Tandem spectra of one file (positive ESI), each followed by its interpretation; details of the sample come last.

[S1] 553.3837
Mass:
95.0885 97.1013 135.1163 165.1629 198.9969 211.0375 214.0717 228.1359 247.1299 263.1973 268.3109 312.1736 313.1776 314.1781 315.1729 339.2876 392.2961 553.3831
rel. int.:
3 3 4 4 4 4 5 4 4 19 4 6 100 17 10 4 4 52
[M+Na]+ of C33H54O5; a weak lead is vitamin e succinate, Cc1c(C)c2c(c(C)c1OC(=O)CCC(=O)O)CCC(C)(CCCC(C)CCCC(C)CCCC(C)C)O2 or something close to it. Retention 862 s.
Candidates for C33H54O5 [M+Na]+, with the chance of each: vitamin e succinate, Cc1c(C)c2c(c(C)c1OC(=O)CCC(=O)O)CCC(C)(CCCC(C)CCCC(C)CCCC(C)C)O2 0.56 | something else 0.44
Fragment ions: 263.1973 = C15H28NaO2+ | 553.3831 = precursor

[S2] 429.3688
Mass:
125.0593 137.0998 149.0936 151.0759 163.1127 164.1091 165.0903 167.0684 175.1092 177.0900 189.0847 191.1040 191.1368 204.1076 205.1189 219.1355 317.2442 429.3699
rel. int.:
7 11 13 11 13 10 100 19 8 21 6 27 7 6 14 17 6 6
Composition C29H49O2+; not identified further. Class: Prenol lipids. A better scan would help confirm this. Retention 865 s.
Candidates for C29H48O2 [M+H]+, with the chance of each: C=C(C)CCCC(C)CCCC(C)CCCC1(C)CCc2c(C)c(O)c(C)c(C)c2O1 0.30 | C=C(C)C(CCC(C)CCCC(C)C)CCC1(C)CCc2c(C)c(O)c(C)c(C)c2O1 0.03 | something else 0.67
Fragment ions: 125.0593 = C7H9O2+ | 151.0759 = C9H11O2+ | 163.1127 = C11H15O+ | 165.0903 = C10H13O2+ | 177.0900 = C11H13O2+ | 219.1355 = C14H19O2+ | 317.2442 = C21H33O2+ | 429.3699 = precursor

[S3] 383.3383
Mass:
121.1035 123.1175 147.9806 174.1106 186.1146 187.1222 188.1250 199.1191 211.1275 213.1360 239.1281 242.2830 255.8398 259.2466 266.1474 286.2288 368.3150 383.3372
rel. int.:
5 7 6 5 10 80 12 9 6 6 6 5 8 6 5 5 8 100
Tentative composition C26H43N2+. A better scan would help confirm this. Retention 907 s.
Fragment ions: 123.1175 = C9H15+ | 187.1222 = C12H15N2+ | 242.2830 = C16H36N+

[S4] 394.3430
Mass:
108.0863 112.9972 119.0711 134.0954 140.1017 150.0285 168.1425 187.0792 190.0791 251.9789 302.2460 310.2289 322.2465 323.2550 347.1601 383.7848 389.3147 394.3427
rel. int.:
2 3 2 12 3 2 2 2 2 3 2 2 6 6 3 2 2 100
Composition C28H44N+; not identified further. A better scan would help confirm this. Retention 846 s.

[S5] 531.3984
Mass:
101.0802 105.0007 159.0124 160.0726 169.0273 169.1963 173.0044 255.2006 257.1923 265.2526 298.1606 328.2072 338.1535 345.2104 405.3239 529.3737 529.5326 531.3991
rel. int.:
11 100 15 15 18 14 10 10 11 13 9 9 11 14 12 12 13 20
Small ions: 169.1963 C12H25+. Formula: undetermined. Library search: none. Retention 861 s.

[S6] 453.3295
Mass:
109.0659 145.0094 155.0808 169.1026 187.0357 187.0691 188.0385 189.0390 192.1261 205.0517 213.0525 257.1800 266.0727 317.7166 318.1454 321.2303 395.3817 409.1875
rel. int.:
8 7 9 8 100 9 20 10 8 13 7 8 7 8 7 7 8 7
Tentative composition C28H46NaO3+. Another ion of the same compound would help confirm this. Retention 864 s.
Fragment ions: 109.0659 = C7H9O+ | 169.1026 = C13H13+ | 187.0357 = C9H8NaO3+

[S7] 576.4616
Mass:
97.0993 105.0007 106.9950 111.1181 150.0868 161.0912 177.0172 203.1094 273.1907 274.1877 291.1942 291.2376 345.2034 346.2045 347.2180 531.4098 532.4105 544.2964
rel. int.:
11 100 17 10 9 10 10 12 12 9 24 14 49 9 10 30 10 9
Ion C32H66NO5S+, likely [M+NH4]+ of C32H62O5S; structure open. Class: Carboxylic acids and derivatives. A better scan would help confirm this. Retention 864 s.
Fragment ions: 97.0993 = C7H13+ | 105.0007 = C3H5O2S+ | 111.1181 = C8H15+ | 203.1094 = C10H19O2S+ | 273.1907 = C15H29O2S+ | 291.1942 = C18H27O3+ | 291.2376 = C16H35O2S+ | 531.4098 = C30H59O5S+ (C2H7N lost)

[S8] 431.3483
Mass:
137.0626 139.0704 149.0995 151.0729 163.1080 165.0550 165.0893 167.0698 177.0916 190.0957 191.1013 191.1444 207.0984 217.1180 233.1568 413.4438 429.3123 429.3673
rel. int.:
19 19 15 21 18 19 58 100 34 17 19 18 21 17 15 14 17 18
Tentative composition C28H47O3+. A better scan would help confirm this. Some main peaks are unassigned, so the spectrum may be mixed. Retention 862 s.

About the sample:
Sample origin: Homo sapiens
MS platform: maXis
Study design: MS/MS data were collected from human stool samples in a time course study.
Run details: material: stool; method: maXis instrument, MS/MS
Project: Human Stool Study from Human Stool
